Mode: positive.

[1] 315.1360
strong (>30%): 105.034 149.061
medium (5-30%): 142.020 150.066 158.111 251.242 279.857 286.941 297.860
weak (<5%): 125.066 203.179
Tentative composition C16H24ClO4+. This ion alone may not settle the call. RT 5.9 min.
Peaks: 203.179 C15H23+; 149.061 C9H9O2+; 105.034 C7H5O+

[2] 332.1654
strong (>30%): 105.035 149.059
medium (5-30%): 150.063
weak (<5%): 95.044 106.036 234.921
Tentative composition C16H27ClNO4+. The call may need more than this one scan. RT 7.7 min.
Candidates for C16H23ClO4 [M+NH4]+, with the chance of each: O=C(OCCOCCOCCCCCCl)c1ccccc1 (in silico), p=12%; other, p=88%
Peaks: 149.059 C9H9O2+; 105.035 C7H5O+

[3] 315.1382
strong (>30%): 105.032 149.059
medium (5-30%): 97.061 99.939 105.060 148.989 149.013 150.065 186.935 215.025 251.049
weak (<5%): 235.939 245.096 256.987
Candidate ion formulas, none certain: C14H23N2O4S+ (66% of fragment height). RT 8.3 min.

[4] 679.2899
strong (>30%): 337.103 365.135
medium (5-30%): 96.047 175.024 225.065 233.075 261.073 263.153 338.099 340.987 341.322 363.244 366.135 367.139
Candidate ion formulas, none certain: C29H47N2O16+ (86% of fragment height). RT 10.1 min.

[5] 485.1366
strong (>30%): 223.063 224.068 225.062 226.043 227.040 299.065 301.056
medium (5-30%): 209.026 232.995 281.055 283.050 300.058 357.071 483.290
Not annotated. RT 11.6 min.

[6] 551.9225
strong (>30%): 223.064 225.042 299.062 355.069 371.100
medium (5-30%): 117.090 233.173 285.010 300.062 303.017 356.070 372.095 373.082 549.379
Likely siloxane background ion. RT 12.0 min.

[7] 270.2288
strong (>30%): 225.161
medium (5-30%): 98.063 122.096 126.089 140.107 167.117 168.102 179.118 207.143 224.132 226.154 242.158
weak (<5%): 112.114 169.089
No confident match or formula. RT 12.4 min.

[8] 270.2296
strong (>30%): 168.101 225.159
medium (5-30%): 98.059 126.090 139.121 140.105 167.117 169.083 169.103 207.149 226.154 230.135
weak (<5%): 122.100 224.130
No annotation. RT 13.0 min.

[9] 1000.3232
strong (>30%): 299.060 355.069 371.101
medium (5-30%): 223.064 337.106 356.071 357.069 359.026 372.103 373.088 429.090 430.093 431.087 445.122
Likely siloxane background ion. RT 13.4 min.

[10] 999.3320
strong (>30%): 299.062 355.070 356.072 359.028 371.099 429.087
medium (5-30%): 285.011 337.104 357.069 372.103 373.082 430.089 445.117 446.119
Likely siloxane background ion. RT 13.4 min.

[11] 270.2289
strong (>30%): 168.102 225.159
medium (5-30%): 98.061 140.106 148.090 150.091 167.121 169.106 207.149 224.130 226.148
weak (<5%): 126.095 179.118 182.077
Unknown. RT 14.3 min.

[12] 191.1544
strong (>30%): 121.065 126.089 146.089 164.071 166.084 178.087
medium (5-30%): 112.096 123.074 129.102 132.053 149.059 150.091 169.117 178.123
Unknown. RT 14.3 min.

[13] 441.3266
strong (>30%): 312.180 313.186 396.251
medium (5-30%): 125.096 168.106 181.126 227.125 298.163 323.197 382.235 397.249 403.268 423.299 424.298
Mass differences fit NH3 to 424.298. RT 14.3 min.

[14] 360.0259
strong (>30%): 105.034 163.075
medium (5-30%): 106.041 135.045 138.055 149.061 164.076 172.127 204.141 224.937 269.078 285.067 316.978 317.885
Not annotated. RT 16.1 min.

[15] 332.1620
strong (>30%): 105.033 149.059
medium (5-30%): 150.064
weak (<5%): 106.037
Candidate ion formulas, none certain: C17H22N3O4+ (55% of fragment height). RT 16.4 min.

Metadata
Study organism: Colostethus panamansis
Instrument: maXis
Run details: medium: R2A broth; extract: ethyl acetate; setting: ventral skin
Project: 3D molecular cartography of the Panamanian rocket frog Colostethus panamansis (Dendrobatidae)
